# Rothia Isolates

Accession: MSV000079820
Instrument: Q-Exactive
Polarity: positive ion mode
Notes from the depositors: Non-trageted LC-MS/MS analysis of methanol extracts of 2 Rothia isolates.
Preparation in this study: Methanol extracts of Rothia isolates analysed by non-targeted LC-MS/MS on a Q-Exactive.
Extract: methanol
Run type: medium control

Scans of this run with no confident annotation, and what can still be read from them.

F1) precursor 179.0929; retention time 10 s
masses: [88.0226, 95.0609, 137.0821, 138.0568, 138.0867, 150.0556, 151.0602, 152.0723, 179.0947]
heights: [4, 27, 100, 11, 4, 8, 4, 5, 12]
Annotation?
Tentative composition C8H11N4O+.
Annotated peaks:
- 95.0609 C5H7N2+ loss of C3H4N2O
- 137.0821 C6H9N4+ loss of C2H2O
- 179.0947 C8H11N4O+ (precursor)

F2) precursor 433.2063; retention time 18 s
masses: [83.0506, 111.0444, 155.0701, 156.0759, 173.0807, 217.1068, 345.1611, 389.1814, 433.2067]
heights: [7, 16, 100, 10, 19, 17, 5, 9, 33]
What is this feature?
[M+H]+ of C20H32O10; a weak lead is 1,4,7,14,17,20-hexaoxacyclohexacosane-8,13,21,26-tetrone, O=C1CCCCC(=O)OCCOCCOC(=O)CCCCC(=O)OCCOCCO1 or something close to it. Class: Carboxylic acids and derivatives.
Annotated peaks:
- 111.0444 C6H7O2+
- 155.0701 C8H11O3+
- 173.0807 C8H13O4+
- 217.1068 C10H17O5+
- 389.1814 C18H29O9+ loss of C2H4O
- 433.2067 C20H33O10+ (precursor)
Structure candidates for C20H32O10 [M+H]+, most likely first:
- 1,4,7,14,17,20-hexaoxacyclohexacosane-8,13,21,26-tetrone, O=C1CCCCC(=O)OCCOCCOC(=O)CCCCC(=O)OCCOCCO1 (0.39)
- not listed (0.61)

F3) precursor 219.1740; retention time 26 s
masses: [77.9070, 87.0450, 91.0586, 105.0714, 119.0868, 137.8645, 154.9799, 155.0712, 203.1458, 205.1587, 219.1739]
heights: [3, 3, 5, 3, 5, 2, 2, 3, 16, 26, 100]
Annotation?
Tentative composition C15H23O+.

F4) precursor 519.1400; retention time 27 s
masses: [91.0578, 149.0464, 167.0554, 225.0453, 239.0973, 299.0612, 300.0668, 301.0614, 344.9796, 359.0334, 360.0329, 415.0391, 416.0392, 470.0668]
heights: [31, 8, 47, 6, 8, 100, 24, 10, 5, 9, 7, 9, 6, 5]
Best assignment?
Reads as siloxane background ion.

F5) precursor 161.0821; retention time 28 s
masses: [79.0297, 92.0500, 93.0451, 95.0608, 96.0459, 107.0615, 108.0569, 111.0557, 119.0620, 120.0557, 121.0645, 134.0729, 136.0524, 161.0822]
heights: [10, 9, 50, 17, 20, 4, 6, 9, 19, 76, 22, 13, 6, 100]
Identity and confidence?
Ion formula C8H9N4+; adduct and structure open. This scan alone may not settle the call.
Annotated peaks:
- 79.0297 C4H3N2+ loss of C4H6N2
- 92.0500 C6H6N+ loss of C2H3N3
- 93.0451 C5H5N2+ loss of C3H4N2
- 95.0608 C5H7N2+ loss of C3H2N2
- 120.0557 C6H6N3+ loss of C2H3N
- 161.0822 C8H9N4+ (precursor)

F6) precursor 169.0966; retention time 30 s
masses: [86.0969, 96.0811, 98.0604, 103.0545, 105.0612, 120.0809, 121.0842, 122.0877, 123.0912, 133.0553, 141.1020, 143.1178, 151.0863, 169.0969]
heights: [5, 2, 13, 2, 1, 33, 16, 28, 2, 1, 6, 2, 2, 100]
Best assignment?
C8H13N2O2+; most likely C8H12N2O2 as [M+H]+. No structure assigned.

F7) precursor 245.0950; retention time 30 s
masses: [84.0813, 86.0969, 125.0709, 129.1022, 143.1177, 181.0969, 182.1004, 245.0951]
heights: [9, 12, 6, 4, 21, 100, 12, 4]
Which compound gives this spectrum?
[M+H]+ of C10H16N2O3S; a weak lead is Cyclo(L-Pro-OMet), C[S+]([O-])CCC1NC(=O)C2CCCN2C1=O or something close to it.
Annotated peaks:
- 84.0813 C5H10N+
- 86.0969 C5H12N+
- 125.0709 C6H9N2O+
- 129.1022 C6H13N2O+
- 143.1177 C7H15N2O+
- 181.0969 C9H13N2O2+ loss of CH4OS
- 245.0951 C10H17N2O3S+ (precursor)
Structure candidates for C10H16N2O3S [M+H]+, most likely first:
- Cyclo(L-Pro-OMet), C[S+]([O-])CCC1NC(=O)C2CCCN2C1=O (0.59)
- not listed (0.41)

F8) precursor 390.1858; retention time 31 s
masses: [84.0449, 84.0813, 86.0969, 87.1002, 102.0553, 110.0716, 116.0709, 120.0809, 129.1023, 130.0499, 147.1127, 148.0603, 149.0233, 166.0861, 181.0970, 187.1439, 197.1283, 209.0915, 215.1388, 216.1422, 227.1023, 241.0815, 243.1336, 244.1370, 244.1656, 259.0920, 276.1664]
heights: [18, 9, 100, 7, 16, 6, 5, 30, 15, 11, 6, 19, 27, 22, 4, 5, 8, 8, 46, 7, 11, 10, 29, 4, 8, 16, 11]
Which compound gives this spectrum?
[M+H]+ of C16H27N3O8; a weak lead is Leu-Glu-Glu, CC(C)CC(N)C(=O)NC(CCC(=O)O)C(=O)NC(CCC(=O)O)C(=O)O or something close to it. Class: Polypeptides.
Annotated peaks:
- 84.0449 C4H6NO+
- 84.0813 C5H10N+
- 86.0969 C5H12N+
- 102.0553 C4H8NO2+
- 110.0716 C5H8N3+
- 116.0709 C5H10NO2+
- 120.0809 C8H10N+
- 129.1023 C6H13N2O+
- 130.0499 C5H8NO3+
- 147.1127 C6H15N2O2+
- 148.0603 C5H10NO4+
- 149.0233 C8H5O3+
- 166.0861 C9H12NO2+
- 181.0970 C9H13N2O2+
- 187.1439 C9H19N2O2+
- 197.1283 C10H17N2O2+
- 209.0915 C10H13N2O3+
- 215.1388 C10H19N2O3+
- 227.1023 C10H15N2O4+
- 241.0815 C10H13N2O5+
- 243.1336 C11H19N2O4+
- 244.1656 C11H22N3O3+
- 259.0920 C10H15N2O6+
Structure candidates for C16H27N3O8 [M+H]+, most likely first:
- Leu-Glu-Glu, CC(C)CC(N)C(=O)NC(CCC(=O)O)C(=O)NC(CCC(=O)O)C(=O)O (0.40)
- Ile-Glu-Glu, CCC(C)C(N)C(=O)NC(CCC(=O)O)C(=O)NC(CCC(=O)O)C(=O)O (0.06)
- not listed (0.54)

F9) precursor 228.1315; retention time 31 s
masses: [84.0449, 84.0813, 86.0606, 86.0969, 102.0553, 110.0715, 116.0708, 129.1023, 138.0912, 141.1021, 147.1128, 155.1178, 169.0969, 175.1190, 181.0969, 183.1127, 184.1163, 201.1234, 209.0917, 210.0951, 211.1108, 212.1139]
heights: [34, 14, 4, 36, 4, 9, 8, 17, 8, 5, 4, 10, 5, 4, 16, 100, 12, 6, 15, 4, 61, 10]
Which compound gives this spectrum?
Small ions: 129.1023 C6H13N2O+, 116.0708 C5H10NO2+, 86.0969 C5H12N+, 84.0813 C5H10N+. Often a marker: 86.0969 (leucine or isoleucine immonium); isomers are possible.

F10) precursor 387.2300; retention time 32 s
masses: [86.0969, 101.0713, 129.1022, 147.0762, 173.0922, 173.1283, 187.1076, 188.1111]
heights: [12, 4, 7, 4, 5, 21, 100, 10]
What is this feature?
Tentative composition C22H31N2O4+.
Annotated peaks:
- 86.0969 C5H12N+
- 101.0713 C4H9N2O+
- 129.1022 C6H13N2O+
- 147.0762 C5H11N2O3+
- 173.0922 C7H13N2O3+
- 173.1283 C8H17N2O2+
- 187.1076 C8H15N2O3+

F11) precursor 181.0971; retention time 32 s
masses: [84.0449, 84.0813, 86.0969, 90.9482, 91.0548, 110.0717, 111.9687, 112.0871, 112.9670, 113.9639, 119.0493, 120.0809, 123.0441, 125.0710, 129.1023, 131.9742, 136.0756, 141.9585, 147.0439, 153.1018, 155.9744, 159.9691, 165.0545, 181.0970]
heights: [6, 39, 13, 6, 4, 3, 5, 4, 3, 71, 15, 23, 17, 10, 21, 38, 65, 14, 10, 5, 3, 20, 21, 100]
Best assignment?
Ion formula C9H13N2O2+; adduct and structure open.

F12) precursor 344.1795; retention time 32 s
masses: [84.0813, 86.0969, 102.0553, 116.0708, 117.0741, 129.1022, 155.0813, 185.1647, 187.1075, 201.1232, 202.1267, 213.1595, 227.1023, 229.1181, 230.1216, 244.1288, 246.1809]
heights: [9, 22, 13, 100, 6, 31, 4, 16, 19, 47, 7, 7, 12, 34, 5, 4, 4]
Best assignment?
[M+H]+ of C15H25N3O6; a weak lead is Val-Glu-Pro, CC(C)C(N)C(=O)NC(CCC(=O)O)C(=O)N1CCCC1C(=O)O or something close to it. Class: Carboxylic acids and derivatives.
Annotated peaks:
- 84.0813 C5H10N+
- 86.0969 C5H12N+
- 102.0553 C4H8NO2+
- 116.0708 C5H10NO2+
- 129.1022 C6H13N2O+
- 155.0813 C7H11N2O2+
- 185.1647 C10H21N2O+
- 187.1075 C8H15N2O3+
- 201.1232 C9H17N2O3+
- 213.1595 C11H21N2O2+
- 227.1023 C10H15N2O4+
- 229.1181 C10H17N2O4+
- 244.1288 C10H18N3O4+
- 246.1809 C11H24N3O3+ loss of C4H2O3
Structure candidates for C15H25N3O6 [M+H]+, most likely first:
- Val-Glu-Pro, CC(C)C(N)C(=O)NC(CCC(=O)O)C(=O)N1CCCC1C(=O)O (0.61)
- Glu-Val-Pro, CC(C)C(NC(=O)C(N)CCC(=O)O)C(=O)N1CCCC1C(=O)O (0.07)
- not listed (0.32)

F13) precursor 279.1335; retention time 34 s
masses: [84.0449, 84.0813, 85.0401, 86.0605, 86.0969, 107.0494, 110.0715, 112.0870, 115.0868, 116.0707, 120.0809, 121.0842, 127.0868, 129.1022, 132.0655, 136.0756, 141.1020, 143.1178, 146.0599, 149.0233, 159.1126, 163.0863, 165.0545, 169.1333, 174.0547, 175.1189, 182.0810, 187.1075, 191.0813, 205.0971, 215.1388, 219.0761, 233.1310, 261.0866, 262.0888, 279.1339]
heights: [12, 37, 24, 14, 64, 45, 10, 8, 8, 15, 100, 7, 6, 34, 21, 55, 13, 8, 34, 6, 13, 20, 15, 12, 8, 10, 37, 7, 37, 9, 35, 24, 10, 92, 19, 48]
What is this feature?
[M+H]+ of C14H18N2O4; a weak lead is NC(Cc1ccccc1)C(=O)N1CC(O)CC1C(=O)O or something close to it. Class: Carboxylic acids and derivatives. This scan alone may not settle the call.
Annotated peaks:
- 84.0449 C4H6NO+
- 84.0813 C5H10N+
- 85.0401 C3H5N2O+
- 86.0605 C4H8NO+
- 86.0969 C5H12N+
- 107.0494 C7H7O+
- 115.0868 C5H11N2O+
- 116.0707 C5H10NO2+
- 120.0809 C8H10N+
- 127.0868 C6H11N2O+
- 129.1022 C6H13N2O+
- 132.0655 C5H10NO3+
- 136.0756 C8H10NO+
- 141.1020 C7H13N2O+
- 143.1178 C7H15N2O+
- 146.0599 C9H8NO+
- 149.0233 C8H5O3+
- 159.1126 C7H15N2O2+
- 163.0863 C9H11N2O+
- 165.0545 C9H9O3+
- 174.0547 C10H8NO2+
- 182.0810 C9H12NO3+ loss of C5H7NO
- 187.1075 C8H15N2O3+ loss of C6H4O
- 191.0813 C10H11N2O2+ loss of C4H8O2
- 205.0971 C11H13N2O2+ loss of C3H6O2
- 219.0761 C11H11N2O3+ loss of C3H8O
- 279.1339 C14H19N2O4+ (precursor)
Structure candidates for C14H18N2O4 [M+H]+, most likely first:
- NC(Cc1ccccc1)C(=O)N1CC(O)CC1C(=O)O (0.64)
- not listed (0.36)

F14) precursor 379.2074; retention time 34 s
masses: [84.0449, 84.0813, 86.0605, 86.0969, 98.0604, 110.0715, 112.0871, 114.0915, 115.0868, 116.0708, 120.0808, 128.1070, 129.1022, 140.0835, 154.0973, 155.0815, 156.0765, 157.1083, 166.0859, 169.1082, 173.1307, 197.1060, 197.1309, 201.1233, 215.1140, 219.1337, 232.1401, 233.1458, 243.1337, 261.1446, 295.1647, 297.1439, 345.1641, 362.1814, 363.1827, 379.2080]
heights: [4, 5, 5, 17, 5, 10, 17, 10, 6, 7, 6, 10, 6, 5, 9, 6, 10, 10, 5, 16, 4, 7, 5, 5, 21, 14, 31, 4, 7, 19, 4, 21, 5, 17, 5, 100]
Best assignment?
Mass differences fit NH3 to 362.1814. Small ions: 169.1082 C7H13N4O+, 157.1083 C6H13N4O+, 156.0765 C6H10N3O2+, 155.0815 C7H11N2O2+, 154.0973 C7H12N3O+, 129.1022 C6H13N2O+, 128.1070 C7H14NO+, 120.0808 C8H10N+, 116.0708 C5H10NO2+, 115.0868 C5H11N2O+, 114.0915 C6H12NO+, 112.0871 C5H10N3+, 110.0715 C5H8N3+, 98.0604 C5H8NO+, 86.0969 C5H12N+, 86.0605 C4H8NO+, 84.0813 C5H10N+, 84.0449 C4H6NO+. Often a marker: 120.0808 (phenylalanine immonium), 110.0715 (histidine immonium), 86.0969 (leucine or isoleucine immonium); isomers are possible.

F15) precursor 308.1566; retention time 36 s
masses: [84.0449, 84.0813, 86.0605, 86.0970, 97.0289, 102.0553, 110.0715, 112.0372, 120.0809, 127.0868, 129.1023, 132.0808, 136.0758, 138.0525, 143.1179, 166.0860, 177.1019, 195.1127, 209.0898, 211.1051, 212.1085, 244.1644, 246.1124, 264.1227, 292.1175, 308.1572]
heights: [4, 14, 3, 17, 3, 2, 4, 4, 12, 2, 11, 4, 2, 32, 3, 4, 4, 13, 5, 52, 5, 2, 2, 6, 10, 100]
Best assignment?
Tentative composition C13H23N3NaO4+. Another ion of the same compound would help confirm this.
Annotated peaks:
- 84.0449 C4H6NO+
- 84.0813 C5H10N+
- 86.0605 C4H8NO+
- 86.0970 C5H12N+
- 97.0289 C5H5O2+
- 102.0553 C4H8NO2+
- 110.0715 C5H8N3+
- 112.0372 C3H7NNaO2+
- 120.0809 C8H10N+
- 127.0868 C6H11N2O+
- 129.1023 C6H13N2O+
- 132.0808 C9H10N+
- 136.0758 C8H10NO+
- 138.0525 C5H9NNaO2+
- 143.1179 C7H15N2O+
- 166.0860 C9H12NO2+
- 177.1019 C10H13N2O+
- 195.1127 C10H15N2O2+
- 209.0898 C8H14N2NaO3+ loss of C5H9NO
- 211.1051 C8H16N2NaO3+ loss of C5H7NO
- 308.1572 C13H23N3NaO4+ (precursor)

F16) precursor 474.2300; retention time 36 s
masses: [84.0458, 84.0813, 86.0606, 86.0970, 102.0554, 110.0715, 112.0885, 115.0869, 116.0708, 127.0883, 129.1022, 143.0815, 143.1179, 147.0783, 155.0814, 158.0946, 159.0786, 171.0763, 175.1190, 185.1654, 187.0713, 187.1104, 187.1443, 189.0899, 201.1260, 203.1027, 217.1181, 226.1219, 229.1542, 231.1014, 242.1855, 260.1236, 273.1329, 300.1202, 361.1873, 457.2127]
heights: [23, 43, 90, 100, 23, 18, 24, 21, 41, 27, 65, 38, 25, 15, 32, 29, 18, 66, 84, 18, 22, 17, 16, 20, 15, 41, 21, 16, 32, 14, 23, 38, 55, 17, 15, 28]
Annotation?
Small ions: 171.0763 C7H11N2O3+, 155.0814 C7H11N2O2+, 143.1179 C7H15N2O+, 143.0815 C6H11N2O2+, 129.1022 C6H13N2O+, 116.0708 C5H10NO2+, 115.0869 C5H11N2O+, 110.0715 C5H8N3+, 102.0554 C4H8NO2+, 86.0970 C5H12N+, 86.0606 C4H8NO+, 84.0813 C5H10N+. Often a marker: 110.0715 (histidine immonium), 86.0970 (leucine or isoleucine immonium), 84.0813 (lysine or pipecolate immonium); isomers are possible.
